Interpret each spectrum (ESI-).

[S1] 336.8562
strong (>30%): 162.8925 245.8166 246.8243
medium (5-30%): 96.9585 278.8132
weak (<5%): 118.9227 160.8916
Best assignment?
Likely inorganic or metal-containing ion. RT 40 s. Energy setting: 40.

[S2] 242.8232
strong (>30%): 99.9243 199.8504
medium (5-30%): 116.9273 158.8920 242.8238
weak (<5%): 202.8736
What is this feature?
Likely inorganic or metal-containing ion. The spectrum may be mixed. RT 42 s. Energy setting: 40.

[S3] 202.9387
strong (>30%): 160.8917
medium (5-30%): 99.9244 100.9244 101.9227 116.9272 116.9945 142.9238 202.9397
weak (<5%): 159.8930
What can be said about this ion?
Likely inorganic or metal-containing ion. The spectrum may be mixed. RT 40 s. Energy setting: 40.

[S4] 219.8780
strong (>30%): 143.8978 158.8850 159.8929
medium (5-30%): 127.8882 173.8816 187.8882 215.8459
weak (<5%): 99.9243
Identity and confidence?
Likely inorganic or metal-containing ion. RT 41 s. Energy setting: 40.

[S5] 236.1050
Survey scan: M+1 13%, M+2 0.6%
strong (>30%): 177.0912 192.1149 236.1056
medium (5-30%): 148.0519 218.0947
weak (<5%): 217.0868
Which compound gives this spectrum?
Mass differences fit H2O to 218.0947, CO2 to 192.1149. No confident formula. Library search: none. RT 44 s. Energy setting: 40.

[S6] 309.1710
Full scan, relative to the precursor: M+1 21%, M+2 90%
strong (>30%): 151.0754 [C9H11O2-] 179.1070 [C11H15O2-] 209.1542 [C13H21O2-] 309.1721 [precursor]
medium (5-30%): 61.9868 96.9588 99.0073 101.0595 106.0409 151.0390 [C8H7O3-] 151.1119 [C10H15O-] 152.0832 [C9H12O2-•] 161.0961 [C11H13O-] 162.1040 [C11H14O-•] 167.1071 [C10H15O2-] 179.0706 [C10H11O3-] 180.0784 [C10H12O3-•] 183.1378 190.0996 [C12H14O2-•] 192.9589 193.0867 [C11H13O3-] 204.9891 208.1102 [C12H16O3-•] 219.1753 [C15H23O-] 223.0970 [C12H15O4-] 247.1710 [C16H23O2-] 252.1006 [C13H16O5-•] 265.1795 281.1760 [C16H25O4-]
weak (<5%): 59.0123 121.0281 122.0361 130.9824 165.0548 [C9H9O3-] 194.9561 291.1629
Annotation?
Tentative composition C17H25O5-. RT 44 s. Energy setting: 40.

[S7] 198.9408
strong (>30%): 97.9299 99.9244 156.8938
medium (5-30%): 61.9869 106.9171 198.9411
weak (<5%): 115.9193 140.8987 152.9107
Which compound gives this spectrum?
Likely inorganic or metal-containing ion. The spectrum may be mixed. RT 42 s. Energy setting: 40.

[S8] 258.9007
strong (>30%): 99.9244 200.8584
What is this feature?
Likely inorganic or metal-containing ion. RT 40 s. Energy setting: 40.

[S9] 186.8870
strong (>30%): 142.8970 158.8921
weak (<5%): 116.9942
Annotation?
Likely inorganic or metal-containing ion. RT 43 s. Energy setting: 40.

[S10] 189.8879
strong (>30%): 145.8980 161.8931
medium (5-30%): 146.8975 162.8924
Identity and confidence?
Likely inorganic or metal-containing ion. RT 42 s. Energy setting: 40.

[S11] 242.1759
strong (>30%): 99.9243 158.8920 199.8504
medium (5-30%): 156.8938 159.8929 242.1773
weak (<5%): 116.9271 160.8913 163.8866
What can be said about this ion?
Likely inorganic or metal-containing ion. The spectrum may be mixed. RT 41 s. Energy setting: 40.

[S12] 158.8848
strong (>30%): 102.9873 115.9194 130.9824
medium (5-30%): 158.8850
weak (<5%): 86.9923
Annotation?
Likely inorganic or metal-containing ion. The spectrum may be mixed. RT 43 s. Energy setting: 40.

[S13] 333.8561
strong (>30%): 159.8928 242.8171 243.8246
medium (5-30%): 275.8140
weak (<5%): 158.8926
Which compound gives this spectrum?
Likely inorganic or metal-containing ion. RT 42 s. Energy setting: 40.

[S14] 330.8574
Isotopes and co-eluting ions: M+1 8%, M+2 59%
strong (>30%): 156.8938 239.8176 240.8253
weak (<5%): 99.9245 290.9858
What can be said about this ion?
Likely inorganic or metal-containing ion. RT 44 s. Energy setting: 40.

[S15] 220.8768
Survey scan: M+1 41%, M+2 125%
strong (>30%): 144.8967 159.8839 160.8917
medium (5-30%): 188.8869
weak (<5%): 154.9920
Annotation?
Likely inorganic or metal-containing ion. RT 40 s. Energy setting: 40.

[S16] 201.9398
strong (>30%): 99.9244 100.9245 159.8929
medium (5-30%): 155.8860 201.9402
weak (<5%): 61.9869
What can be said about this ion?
Likely inorganic or metal-containing ion. The spectrum may be mixed. RT 42 s. Energy setting: 40.

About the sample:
Species: Mus musculus
Acquired on: Thermo Q Exactive Plus Orbitrap
Sample: treatment: transverse aortic constriction; method: negative ion mode, reversed phase C18; time: 8 weeks post-surgery; material: heart; genotype: Fgf21 floxed control (wild type); chromatography: Reversed phase; ACQUITY UPLC CSH C18 (100 x 2.1mm,1.7um)
Study: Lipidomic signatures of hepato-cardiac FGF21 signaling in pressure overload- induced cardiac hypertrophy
